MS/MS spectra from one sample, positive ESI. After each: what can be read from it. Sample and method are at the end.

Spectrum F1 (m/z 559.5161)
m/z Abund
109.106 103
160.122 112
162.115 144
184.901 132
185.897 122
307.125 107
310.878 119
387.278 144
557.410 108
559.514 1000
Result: Best ion formula, uncertain: C34H68N2NaO2+. Another ion of the same compound would help confirm this. tR 643 s.

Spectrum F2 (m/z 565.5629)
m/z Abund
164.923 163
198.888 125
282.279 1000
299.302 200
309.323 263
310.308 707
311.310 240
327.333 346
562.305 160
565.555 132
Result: Ion formula C36H73N2O2+; adduct and structure open. A better scan would help confirm this. Much of the strong signal is not assigned to this ion. tR 650 s.

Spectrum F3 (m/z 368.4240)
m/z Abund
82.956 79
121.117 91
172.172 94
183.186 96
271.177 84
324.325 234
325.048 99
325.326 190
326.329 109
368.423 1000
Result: Best ion formula, uncertain: C25H54N+. tR 652 s.

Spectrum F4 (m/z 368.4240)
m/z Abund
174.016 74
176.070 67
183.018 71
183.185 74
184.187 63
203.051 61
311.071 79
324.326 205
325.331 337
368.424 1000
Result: Best ion formula, uncertain: C25H54N+. A better scan would help confirm this. tR 730 s.

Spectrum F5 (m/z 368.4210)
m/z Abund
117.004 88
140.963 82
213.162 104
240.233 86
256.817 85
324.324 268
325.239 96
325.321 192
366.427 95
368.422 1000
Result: No formula scored well. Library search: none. tR 696 s.

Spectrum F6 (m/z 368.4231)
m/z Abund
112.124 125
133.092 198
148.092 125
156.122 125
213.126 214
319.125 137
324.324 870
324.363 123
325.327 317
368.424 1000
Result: Best ion formula, uncertain: C25H54N+. A better scan would help confirm this. Much of the strong signal is not assigned to this ion. tR 794 s.

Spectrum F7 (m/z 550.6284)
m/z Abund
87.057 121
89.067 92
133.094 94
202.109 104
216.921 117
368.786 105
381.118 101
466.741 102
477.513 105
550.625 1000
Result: Best ion formula, uncertain: C38H80N+. A better scan would help confirm this. tR 729 s.

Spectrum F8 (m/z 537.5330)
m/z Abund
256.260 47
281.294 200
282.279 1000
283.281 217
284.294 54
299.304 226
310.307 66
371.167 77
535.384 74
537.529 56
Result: C34H69N2O2+; most likely C34H68N2O2 as [M+H]+. No structure assigned. A better scan would help confirm this. tR 653 s.
Assigned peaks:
284.294 C18H38NO+
282.279 C18H36NO+
281.294 C18H37N2+
Candidates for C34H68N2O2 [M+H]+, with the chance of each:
N-[2-(hexadecanoylamino)ethyl]hexadecanamide, CCCCCCCCCCCCCCCC(=O)NCCNC(=O)CCCCCCCCCCCCCCC, p=0.31
2-hexyl-N-[2-(2-hexyldecanoylamino)ethyl]decanamide, CCCCCCCCC(CCCCCC)C(=O)NCCNC(=O)C(CCCCCC)CCCCCCCC, p=0.04
not listed, p=0.65

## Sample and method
Organism: Mus musculus
Acquired on: maXis
Genotype: germ free
Health: healthy
Method: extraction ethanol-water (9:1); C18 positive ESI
Extract: ethanol-water (9:1)
Sex: female
Data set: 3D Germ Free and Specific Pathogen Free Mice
Tags: mouse
Repository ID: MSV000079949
